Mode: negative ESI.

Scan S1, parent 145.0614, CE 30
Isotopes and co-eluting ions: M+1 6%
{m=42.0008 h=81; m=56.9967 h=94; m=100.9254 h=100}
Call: Best ion formula, uncertain: C5H9N2O3-. Some main peaks are unassigned, so the spectrum may be mixed. Retention 414 s.

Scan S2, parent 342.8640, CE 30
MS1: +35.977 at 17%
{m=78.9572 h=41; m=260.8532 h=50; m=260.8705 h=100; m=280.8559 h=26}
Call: Likely inorganic or metal-containing ion. This scan alone may not settle the call. Confidence 0.70. Retention 417 s.

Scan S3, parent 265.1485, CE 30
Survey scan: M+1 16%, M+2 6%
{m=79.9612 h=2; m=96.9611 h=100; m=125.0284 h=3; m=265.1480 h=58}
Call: C12H25O4S-; most likely C12H26O4S as [M-H]-. No structure assigned. Likely class: Organic sulfuric acids and derivatives. Confidence 0.85. Retention 414 s.
Peak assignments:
- m/z 96.9611 HO4S-
- m/z 265.1480 precursor
Ranked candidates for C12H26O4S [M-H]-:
- dodecan-5-yl hydrogen sulfate, CCCCCCCC(CCCC)OS(=O)(=O)O, p=0.15
- dodecan-6-yl hydrogen sulfate, CCCCCCC(CCCCC)OS(=O)(=O)O, p=0.07
- Dodecyl sulfate, CCCCCCCCCCCCOS(=O)(=O)O, p=0.06
- 7-methylundecyl hydrogen sulfate, CCCCC(C)CCCCCCOS(=O)(=O)O, p=0.06
- 2-methylundecyl hydrogen sulfate, CCCCCCCCCC(C)COS(=O)(=O)O, p=0.05
- something else, p=0.61

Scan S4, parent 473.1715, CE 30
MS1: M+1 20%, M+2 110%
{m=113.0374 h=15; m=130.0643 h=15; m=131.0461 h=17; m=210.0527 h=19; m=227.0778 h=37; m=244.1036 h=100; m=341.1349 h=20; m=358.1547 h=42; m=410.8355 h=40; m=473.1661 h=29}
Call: C16H25N8O9-; most likely C16H26N8O9 as [M-H]-. No structure assigned. This scan alone may not settle the call. Confidence 0.91. Retention 420 s.
Peak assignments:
- m/z 131.0461 C4H7N2O3-
Ranked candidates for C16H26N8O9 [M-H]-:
- NCC(=O)NCC(=O)NC(CC(N)=O)C(=O)NC(CC(N)=O)C(=O)NC(CC(N)=O)C(=O)O, p=0.07
- NC(=O)CC(N)C(=O)NC(CC(N)=O)C(=O)NC(CC(N)=O)C(=O)NC(CC(N)=O)C(=O)O (in silico), p=0.05
- NC(=O)CC(N)C(=O)NCC(=O)NCC(=O)NC(CC(N)=O)C(=O)NC(CC(N)=O)C(=O)O, p=0.05
- NCC(=O)NCC(=O)NCC(=O)NCC(=O)NCC(=O)NCC(=O)NCC(=O)NCC(=O)O, p=0.04
- NCC(=O)NCC(=O)NCC(=O)NCC(=O)NC(CC(N)=O)C(=O)NC(CC(N)=O)C(=O)O, p=0.03
- something else, p=0.76

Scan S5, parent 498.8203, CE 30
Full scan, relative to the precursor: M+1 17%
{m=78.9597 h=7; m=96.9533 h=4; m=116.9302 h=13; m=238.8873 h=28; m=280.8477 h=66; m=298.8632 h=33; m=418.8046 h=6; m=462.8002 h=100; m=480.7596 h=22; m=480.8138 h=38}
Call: Likely inorganic or metal-containing ion. Confidence 0.80. Retention 415 s.

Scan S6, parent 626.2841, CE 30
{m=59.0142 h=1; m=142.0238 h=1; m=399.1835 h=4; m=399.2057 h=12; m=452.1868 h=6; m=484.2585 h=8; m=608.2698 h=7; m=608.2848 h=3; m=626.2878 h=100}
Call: Mass differences fit H2O to 608.2698. Low-mass fragments fit 59.0142 C2H3O2-. Candidate ion formulas, none certain: C36H40N3O7- (89% of fragment height). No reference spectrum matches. Retention 420 s.

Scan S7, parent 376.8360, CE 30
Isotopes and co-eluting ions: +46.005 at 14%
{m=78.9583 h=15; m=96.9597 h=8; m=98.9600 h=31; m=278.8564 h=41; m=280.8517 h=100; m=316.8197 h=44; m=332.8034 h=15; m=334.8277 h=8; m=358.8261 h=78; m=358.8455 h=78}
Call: Likely inorganic or metal-containing ion. This scan alone may not settle the call. Confidence 0.78. Retention 415 s.

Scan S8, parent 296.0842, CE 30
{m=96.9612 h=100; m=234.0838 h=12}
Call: The ion is C10H15N3NaO6-. Another ion of the same compound would help confirm this. Some main peaks are unassigned, so the spectrum may be mixed. Retention 415 s.

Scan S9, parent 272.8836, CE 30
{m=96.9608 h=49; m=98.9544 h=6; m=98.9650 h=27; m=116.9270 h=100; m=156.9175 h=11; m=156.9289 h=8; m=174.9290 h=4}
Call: Likely inorganic or metal-containing ion. This scan alone may not settle the call. Confidence 0.78. Retention 414 s.

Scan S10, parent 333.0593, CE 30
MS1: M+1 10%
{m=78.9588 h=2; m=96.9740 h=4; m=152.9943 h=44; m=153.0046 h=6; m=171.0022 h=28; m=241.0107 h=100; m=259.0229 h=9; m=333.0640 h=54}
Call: Mass differences fit C6H12O6 to 152.9943. Candidate ion formulas, none certain: C12H17N2O5S2- (95% of fragment height). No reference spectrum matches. Retention 417 s.

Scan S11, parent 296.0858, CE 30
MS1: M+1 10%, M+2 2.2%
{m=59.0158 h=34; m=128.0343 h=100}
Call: [M+Na-2H]- of C10H17N3O6, probably gamma-Glutamylglutamine, NC(=O)CCC(NC(=O)CCC(N)C(=O)O)C(=O)O. Likely class: Carboxylic acids and derivatives. Another ion of the same compound would help confirm this. Confidence 0.75. Retention 417 s.
Peak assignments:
- m/z 128.0343 C5H6NO3-

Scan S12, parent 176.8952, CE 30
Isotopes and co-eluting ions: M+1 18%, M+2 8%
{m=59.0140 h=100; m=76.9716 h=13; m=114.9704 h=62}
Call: Likely inorganic or metal-containing ion. This scan alone may not settle the call. Confidence 0.78. Retention 417 s.

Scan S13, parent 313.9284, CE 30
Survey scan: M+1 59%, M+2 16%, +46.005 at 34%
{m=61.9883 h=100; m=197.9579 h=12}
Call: Likely inorganic or metal-containing ion. This scan alone may not settle the call. Confidence 0.78. Retention 417 s.

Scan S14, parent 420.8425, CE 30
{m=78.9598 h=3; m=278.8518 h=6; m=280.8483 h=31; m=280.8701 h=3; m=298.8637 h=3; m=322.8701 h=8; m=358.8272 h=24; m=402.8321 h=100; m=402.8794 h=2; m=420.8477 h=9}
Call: Likely inorganic or metal-containing ion. Confidence 0.80. Retention 415 s.

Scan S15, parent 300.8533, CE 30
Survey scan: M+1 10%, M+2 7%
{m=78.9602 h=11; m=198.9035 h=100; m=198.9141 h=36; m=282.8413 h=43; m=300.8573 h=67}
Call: Likely inorganic or metal-containing ion. This scan alone may not settle the call. Confidence 0.78. Retention 415 s.

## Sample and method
Instrument: ABI Sciex 6600 TripleTOF
Study design: Two symbiotic corals, the stony coral Galaxea fascicularis and the soft coral Clavularia inflata, were exposed to acute heat stress (33 °C for 72 h) or kept at 27 °C. Whole holobiont metabolomes were compared to identify lineage-specific thermal responses.
Method: HILIC, negative mode
Run type: pooled QC
Sample metadata: chromatography: HILIC; ACQUITY UPLC BEH Amide (100 x 2.1mm,1.7um); sample source: holobiont; material: Holobiont
Study: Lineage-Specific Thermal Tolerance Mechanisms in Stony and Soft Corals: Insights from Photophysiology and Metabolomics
